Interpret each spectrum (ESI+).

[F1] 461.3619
W, up to 15%: 81.0701 [C6H9+]	83.0858 [C6H11+]	93.0700 [C7H9+]	95.0854 [C7H11+]	137.1322 [C10H17+]	149.0958 [C10H13O+]	159.1172 [C12H15+]	203.1076 [C13H15O2+]	205.1222 [C13H17O2+]. S, over 50%: 165.0910 [C10H13O2+].
Annotation: Tentatively 13'-carboxy-alpha-tocopherol, Cc1c(C)c2c(c(C)c1O)CCC(C)(CCCC(C)CCCC(C)CCCC(C)C(=O)O)O2 or a related isomer (C29H48O4, [M+H]+). Class: Prenol lipids. Observed at 6.0 min.
Chance of each structure for C29H48O4 [M+H]+: 0.52 13'-carboxy-alpha-tocopherol, Cc1c(C)c2c(c(C)c1O)CCC(C)(CCCC(C)CCCC(C)CCCC(C)C(=O)O)O2; 0.48 none of these

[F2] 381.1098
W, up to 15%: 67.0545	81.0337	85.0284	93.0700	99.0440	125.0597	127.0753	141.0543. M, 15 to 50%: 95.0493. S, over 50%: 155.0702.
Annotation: By mass alone: 93.0700 C7H9+, 85.0284 C4H5O2+, 81.0337 C5H5O+, 67.0545 C5H7+. Formula candidates: C18H22O7P+ 0.34. Observed at 6.3 min.

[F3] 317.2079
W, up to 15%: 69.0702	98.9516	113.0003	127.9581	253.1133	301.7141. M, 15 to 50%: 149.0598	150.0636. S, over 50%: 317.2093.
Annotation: Ion formula C18H30NaO3+; adduct and structure open. This ion alone may not settle the call. Observed at 6.6 min.

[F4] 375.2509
W, up to 15%: 67.0544 [C5H7+]	95.0852 [C7H11+]	149.0958 [C10H13O+]	150.9247	194.9490	216.9862	315.2284 [C19H32NaO2+ (loss of C2H4O2)]. S, over 50%: 375.2511 [precursor].
Annotation: Tentative composition C21H36NaO4+. Observed at 5.9 min.
Chance of each structure for C21H36O4 [M+Na]+: 0.43 C=CCC(CC(C)CCC1OC1(C)C(O)CC(=C)C(C)C)OC(C)=O; 0.03 CC(=O)OC1(C)CCC2C(C)(C)CCCC2(C)C1CC(C)(O)C1CO1; 0.54 none of these

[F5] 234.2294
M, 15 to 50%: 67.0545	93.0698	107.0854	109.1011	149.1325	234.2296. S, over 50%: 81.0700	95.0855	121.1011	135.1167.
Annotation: Ion formula C17H29+; adduct and structure open. What was isolated is the M+1 isotope of that ion. Observed at 6.2 min.

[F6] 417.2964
W, up to 15%: 60.0448 [C2H6NO+]	116.0340 [C4H6NO3+]	266.2469 [C17H32NO+]	381.2730 [C21H37N2O4+ (loss of 2 H2O)]. M, 15 to 50%: 106.0498 [C3H8NO3+]	237.2207 [C16H29O+]	312.2529 [C18H34NO3+]	349.2353 [C16H33N2O6+ (loss of C5H8)]	399.2855 [C21H39N2O5+ (loss of H2O)]. S, over 50%: 145.0606 [C5H9N2O3+].
Annotation: C21H41N2O6+; most likely C21H40N2O6 as [M+H]+. No structure assigned. A better scan would help confirm this. Observed at 6.0 min.
Chance of each structure for C21H40N2O6 [M+H]+: 0.11 CCCCCCCCCCCCCC(O)CC(=O)NCC(=O)NC(CO)C(=O)O (in silico); 0.04 CC(C)CCCCCCCCCCC(O)CC(=O)NCC(=O)NC(CO)C(=O)O (in silico); 0.85 none of these

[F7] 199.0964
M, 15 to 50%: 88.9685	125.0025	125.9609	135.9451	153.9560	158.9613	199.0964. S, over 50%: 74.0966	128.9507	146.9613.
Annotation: Tentative composition C10H15O4+. This spectrum alone may not be enough to confirm it. Much of the strong signal is not assigned to this ion. Observed at 5.8 min.

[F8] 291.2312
M, 15 to 50%: 91.0543 [C7H7+]	107.0856 [C8H11+]	109.1013 [C8H13+]	121.1012 [C9H13+]	135.1171 [C10H15+]. S, over 50%: 67.0546 [C5H7+]	79.0544 [C6H7+]	81.0701 [C6H9+]	93.0699 [C7H9+]	95.0856 [C7H11+].
Annotation: Tentative composition C17H32NaO2+. This ion alone may not settle the call. Observed at 6.8 min.

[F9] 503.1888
W, up to 15%: 81.0697 [C6H9+]	95.0856 [C7H11+]	120.9917	121.0562	485.3645. M, 15 to 50%: 105.0334 [C7H5O+]. S, over 50%: 149.0598 [C9H9O2+].
Annotation: C26H31O10+; most likely C26H30O10 as [M+H]+. No structure assigned. Observed at 5.9 min.
Chance of each structure for C26H30O10 [M+H]+: 0.16 O=C(CCC(=O)OCCOCCOC(=O)c1ccccc1)OCCOCCOC(=O)c1ccccc1 (in silico); 0.84 none of these

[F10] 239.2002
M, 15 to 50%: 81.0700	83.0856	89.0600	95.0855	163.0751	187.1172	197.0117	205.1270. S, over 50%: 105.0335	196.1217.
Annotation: Ion formula C15H27O2+; adduct and structure open. Observed at 5.9 min.

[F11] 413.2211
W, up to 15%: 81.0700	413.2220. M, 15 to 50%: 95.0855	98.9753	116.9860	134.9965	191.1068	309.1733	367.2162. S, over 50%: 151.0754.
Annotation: Precursor loses CH2O2 to 367.2162. By mass alone: 95.0855 C7H11+, 81.0700 C6H9+. Formula candidates: C19H33N4O4S+ 0.22. Observed at 6.7 min.

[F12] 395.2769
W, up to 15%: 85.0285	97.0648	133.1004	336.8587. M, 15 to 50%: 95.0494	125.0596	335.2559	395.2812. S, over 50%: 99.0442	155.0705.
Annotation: Precursor loses C2H4O2 to 335.2559. By mass alone: 155.0705 C8H11O3+, 133.1004 C10H13+, 95.0494 C6H7O+, 85.0285 C4H5O2+. Formula candidates: C21H40NaO5+ 0.10. Observed at 6.1 min.

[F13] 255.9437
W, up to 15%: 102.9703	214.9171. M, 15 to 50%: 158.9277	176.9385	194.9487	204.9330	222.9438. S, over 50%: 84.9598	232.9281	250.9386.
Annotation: Likely inorganic or metal-containing ion. Observed at 6.6 min.

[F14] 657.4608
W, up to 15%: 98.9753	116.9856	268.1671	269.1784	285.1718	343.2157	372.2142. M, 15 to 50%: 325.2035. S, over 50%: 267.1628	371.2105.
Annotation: Formula candidates: C35H66N2O7P+ 0.23. Observed at 6.2 min.

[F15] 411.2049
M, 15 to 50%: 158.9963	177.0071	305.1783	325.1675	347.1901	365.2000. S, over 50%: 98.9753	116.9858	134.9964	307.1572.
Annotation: Precursor loses CH2O2 to 365.2000, CH2O2 + H2O to 347.1901. Formula candidates: C19H31N4O4S+ 0.16. Observed at 6.0 min.

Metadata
Organism: Homo sapiens
Acquired on: Q Exactive
Preparation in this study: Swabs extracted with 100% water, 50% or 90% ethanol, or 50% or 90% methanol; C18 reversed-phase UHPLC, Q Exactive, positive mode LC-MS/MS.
Dose: 20 mg feces
Dilution factor: DF10
Method: C18 RP-UHPLC Q Exactive positive
Material: feces
Project: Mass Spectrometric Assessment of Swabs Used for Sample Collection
